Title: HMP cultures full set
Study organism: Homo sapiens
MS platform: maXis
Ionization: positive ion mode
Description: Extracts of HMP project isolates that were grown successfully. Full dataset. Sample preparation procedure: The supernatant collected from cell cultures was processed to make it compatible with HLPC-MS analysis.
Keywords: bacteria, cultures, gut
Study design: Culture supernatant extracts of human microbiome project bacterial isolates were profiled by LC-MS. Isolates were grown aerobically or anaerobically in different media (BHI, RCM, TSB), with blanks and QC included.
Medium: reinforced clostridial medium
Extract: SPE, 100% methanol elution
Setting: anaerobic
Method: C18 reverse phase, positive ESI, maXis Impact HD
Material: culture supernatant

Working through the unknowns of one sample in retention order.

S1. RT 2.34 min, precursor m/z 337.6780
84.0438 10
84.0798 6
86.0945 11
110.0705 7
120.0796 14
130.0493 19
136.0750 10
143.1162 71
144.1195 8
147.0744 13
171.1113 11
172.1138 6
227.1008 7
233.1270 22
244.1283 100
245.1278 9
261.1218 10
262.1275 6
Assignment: Fragments with one fitting formula: 130.0493 C5H8NO3+, 84.0798 C5H10N+, 84.0438 C4H6NO+.

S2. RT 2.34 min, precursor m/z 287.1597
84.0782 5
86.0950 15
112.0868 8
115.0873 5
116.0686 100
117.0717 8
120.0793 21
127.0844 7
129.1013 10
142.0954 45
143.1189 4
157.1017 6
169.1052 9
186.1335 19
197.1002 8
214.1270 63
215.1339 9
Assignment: Best ion formula, uncertain: C13H23N2O5+. This spectrum alone may not be enough to confirm it.

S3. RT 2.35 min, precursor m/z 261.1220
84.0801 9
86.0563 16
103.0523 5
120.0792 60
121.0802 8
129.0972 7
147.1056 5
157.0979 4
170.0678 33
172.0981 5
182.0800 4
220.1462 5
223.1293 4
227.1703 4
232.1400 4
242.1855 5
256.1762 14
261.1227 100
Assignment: C14H17N2O3+; most likely C14H16N2O3 as [M+H]+. No structure assigned.

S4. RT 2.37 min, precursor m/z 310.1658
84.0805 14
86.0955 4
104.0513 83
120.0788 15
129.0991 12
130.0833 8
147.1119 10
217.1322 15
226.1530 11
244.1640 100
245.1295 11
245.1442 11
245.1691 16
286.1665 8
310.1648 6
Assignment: Fragments with one fitting formula: 84.0805 C5H10N+.

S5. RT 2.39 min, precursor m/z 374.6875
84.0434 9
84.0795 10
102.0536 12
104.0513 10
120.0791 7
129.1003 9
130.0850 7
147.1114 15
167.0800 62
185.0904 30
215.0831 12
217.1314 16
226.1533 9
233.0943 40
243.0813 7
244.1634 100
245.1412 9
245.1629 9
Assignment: Fragments with one fitting formula: 147.1114 C6H15N2O2+, 102.0536 C4H8NO2+, 84.0795 C5H10N+.

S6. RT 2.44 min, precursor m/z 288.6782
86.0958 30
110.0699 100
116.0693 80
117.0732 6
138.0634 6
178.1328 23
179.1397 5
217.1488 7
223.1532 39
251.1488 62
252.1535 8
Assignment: Fragments with one fitting formula: 86.0958 C5H12N+.

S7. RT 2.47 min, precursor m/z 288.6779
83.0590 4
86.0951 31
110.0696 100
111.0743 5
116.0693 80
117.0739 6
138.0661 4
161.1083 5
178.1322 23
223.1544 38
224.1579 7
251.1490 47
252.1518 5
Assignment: Fragments with one fitting formula: 86.0951 C5H12N+.

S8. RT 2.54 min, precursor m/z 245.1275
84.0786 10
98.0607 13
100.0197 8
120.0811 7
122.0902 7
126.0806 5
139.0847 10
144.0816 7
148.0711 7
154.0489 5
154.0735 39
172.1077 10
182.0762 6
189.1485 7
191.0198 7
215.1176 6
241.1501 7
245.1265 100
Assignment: [M+H]+ of C14H16N2O2; a weak lead is cyclo(L-Phe-D-Pro), O=C1NC(Cc2ccccc2)C(=O)N2CCCC12 or something close to it.

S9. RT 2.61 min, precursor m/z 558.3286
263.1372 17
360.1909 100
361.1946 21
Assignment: [M+H]+ of C29H43N5O6; probably CC(C)C(N)C(=O)NC(C(=O)N1CCCC1C(=O)N1CCCC1C(=O)NC(Cc1ccccc1)C(=O)O)C(C)C or a near isomer. Class: Polypeptides. Estimated probability 0.78.
Peaks:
263.1372 = C14H19N2O3+
360.1909 = C19H26N3O4+
Structure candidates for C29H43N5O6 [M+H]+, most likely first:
CC(C)C(N)C(=O)NC(C(=O)N1CCCC1C(=O)N1CCCC1C(=O)NC(Cc1ccccc1)C(=O)O)C(C)C (0.78)
other (0.22)

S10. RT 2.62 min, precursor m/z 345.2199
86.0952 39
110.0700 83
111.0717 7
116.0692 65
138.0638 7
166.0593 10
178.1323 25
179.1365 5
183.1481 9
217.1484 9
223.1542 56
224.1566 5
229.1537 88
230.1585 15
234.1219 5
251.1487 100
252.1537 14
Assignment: Probably not a sample metabolite as such: magnesium adduct ion, MgC13H34N2O5Na+. Estimated probability 0.51.

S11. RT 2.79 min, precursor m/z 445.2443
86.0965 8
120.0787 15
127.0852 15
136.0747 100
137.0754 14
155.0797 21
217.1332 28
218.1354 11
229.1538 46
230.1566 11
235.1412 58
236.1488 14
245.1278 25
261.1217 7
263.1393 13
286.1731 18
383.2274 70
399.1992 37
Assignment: Losses from the precursor: C2H6O to 399.1992. Fragments with one fitting formula: 86.0965 C5H12N+. Ranked ion formulas (unconfirmed): C23H33N4O5+ 0.09.

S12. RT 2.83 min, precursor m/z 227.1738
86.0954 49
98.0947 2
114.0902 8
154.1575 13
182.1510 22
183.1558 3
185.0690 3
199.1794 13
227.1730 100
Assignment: C12H23N2O2+; most likely C12H22N2O2 as [M+H]+. No structure assigned. Class: Carboxylic acids and derivatives. This scan alone may not settle the call. Estimated probability 0.88.
Peaks:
86.0954 = C5H12N+
114.0902 = C6H12NO+
154.1575 = C10H20N+ (loss of C2H3NO2)
199.1794 = C11H23N2O+ (loss of CO)
227.1730 = C12H23N2O2+ (precursor)
Structure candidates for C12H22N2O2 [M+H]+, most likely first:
Cyclo(L-leucyl-leucyl), CC(C)CC1NC(=O)C(CC(C)C)NC1=O (0.24)
Cyclo-(Leu-Ile), CCC(C)C1N=C(O)C(CC(C)C)N=C1O (0.06)
cyclo(L-isoleucyl-isoleucyl), CCC(C)C1NC(=O)C(C(C)CC)NC1=O (0.05)
3,3,6,6-tetraethylpiperazine-2,5-dione, CCC1(CC)NC(=O)C(CC)(CC)NC1=O (0.04)
other (0.61)

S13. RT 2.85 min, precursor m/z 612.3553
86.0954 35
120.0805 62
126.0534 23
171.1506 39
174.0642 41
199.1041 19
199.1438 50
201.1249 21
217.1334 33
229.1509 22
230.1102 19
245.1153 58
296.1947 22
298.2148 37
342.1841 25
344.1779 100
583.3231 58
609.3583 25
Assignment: Fragments with one fitting formula: 120.0805 C8H10N+, 86.0954 C5H12N+.

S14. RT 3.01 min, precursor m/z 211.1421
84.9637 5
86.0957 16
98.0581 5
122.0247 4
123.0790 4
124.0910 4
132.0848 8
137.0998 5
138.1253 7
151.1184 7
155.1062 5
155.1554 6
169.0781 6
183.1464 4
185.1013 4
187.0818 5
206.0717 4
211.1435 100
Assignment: Losses from the precursor: CO to 183.1464. Fragments with one fitting formula: 86.0957 C5H12N+.

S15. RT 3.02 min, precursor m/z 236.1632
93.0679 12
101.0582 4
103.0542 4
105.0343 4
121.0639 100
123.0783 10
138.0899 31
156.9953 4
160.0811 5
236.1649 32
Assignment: Ranked ion formulas (unconfirmed): C14H22NO2+ 0.29. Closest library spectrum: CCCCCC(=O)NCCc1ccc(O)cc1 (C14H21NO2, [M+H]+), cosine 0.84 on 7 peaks; too weak to name it.

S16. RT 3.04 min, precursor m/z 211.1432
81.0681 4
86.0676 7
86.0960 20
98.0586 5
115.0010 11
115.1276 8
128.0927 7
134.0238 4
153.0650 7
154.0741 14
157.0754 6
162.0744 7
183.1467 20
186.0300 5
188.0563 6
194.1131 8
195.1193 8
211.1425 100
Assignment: [M+H]+ of C11H18N2O2; a weak lead is Cyclo(proline-leucine), CC(C)CC1NC(=O)C2CCCN2C1=O or something close to it.

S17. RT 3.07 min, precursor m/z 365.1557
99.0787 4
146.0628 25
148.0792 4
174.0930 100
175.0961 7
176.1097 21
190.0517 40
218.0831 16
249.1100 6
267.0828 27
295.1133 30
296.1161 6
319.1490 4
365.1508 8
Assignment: Ranked ion formulas (unconfirmed): C15H29N2O4S2+ 0.10.

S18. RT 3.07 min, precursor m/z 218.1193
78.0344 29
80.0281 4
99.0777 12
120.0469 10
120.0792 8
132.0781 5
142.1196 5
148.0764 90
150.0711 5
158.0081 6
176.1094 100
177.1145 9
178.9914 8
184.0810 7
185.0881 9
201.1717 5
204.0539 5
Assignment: Losses from the precursor: C2H2O to 176.1094. Fragments with one fitting formula: 78.0344 C5H4N+.

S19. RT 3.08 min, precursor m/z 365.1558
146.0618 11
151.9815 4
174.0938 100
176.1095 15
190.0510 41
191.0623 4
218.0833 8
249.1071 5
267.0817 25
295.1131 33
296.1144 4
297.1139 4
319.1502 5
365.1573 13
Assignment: Ranked ion formulas (unconfirmed): C15H29N2O4S2+ 0.10.

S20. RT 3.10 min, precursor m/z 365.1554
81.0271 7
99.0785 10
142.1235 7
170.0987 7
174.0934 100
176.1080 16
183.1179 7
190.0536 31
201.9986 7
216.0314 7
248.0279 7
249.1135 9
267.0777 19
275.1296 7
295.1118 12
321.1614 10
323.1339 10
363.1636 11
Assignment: No annotation.

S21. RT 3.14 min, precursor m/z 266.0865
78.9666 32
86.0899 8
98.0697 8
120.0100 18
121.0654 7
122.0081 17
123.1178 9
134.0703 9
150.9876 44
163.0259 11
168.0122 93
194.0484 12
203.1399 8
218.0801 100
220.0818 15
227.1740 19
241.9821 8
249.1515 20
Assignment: Losses from the precursor: CH2O2 to 220.0818. Fragments with one fitting formula: 121.0654 C8H9O+.

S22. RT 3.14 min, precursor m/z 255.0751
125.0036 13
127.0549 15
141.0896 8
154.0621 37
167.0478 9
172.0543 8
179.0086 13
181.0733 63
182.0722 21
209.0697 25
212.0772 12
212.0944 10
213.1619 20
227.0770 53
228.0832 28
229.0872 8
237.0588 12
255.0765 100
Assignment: C14H11N2O3+; most likely C14H10N2O3 as [M+H]+. No structure assigned.

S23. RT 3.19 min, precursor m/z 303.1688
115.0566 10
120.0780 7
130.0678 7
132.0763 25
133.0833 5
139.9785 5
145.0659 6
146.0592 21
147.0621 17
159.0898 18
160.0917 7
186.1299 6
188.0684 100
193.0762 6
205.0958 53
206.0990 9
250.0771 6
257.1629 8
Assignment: The ion is C17H23N2O3+. This scan alone may not settle the call. Some main peaks are unassigned, so the spectrum may be mixed.

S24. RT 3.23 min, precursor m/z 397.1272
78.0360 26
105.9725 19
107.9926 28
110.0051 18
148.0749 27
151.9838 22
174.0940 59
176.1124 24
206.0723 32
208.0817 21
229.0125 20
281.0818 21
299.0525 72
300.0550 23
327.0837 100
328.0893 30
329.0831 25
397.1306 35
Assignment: Ranked ion formulas (unconfirmed): C14H25N2O9S+ 0.35.

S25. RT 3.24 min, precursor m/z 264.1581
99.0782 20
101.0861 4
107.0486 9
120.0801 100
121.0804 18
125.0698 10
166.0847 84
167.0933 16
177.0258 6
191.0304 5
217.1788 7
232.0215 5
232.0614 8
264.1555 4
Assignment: C15H22NO3+; most likely C15H21NO3 as [M+H]+. No structure assigned. Class: Carboxylic acids and derivatives. This scan alone may not settle the call. Estimated probability 0.91.
Peaks:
107.0486 = C7H7O+
120.0801 = C8H10N+
166.0847 = C9H12NO2+ (loss of C6H10O)
167.0933 = C9H13NO2+•
264.1555 = C15H22NO3+ (precursor)
Structure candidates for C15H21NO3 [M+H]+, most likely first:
Phe-C6:0, CCCCCC(=O)NC(Cc1ccccc1)C(=O)O (0.19)
2-(4-methylpentanoylamino)-3-phenylpropanoic acid, CC(C)CCC(=O)NC(Cc1ccccc1)C(=O)O (0.12)
other (0.69)
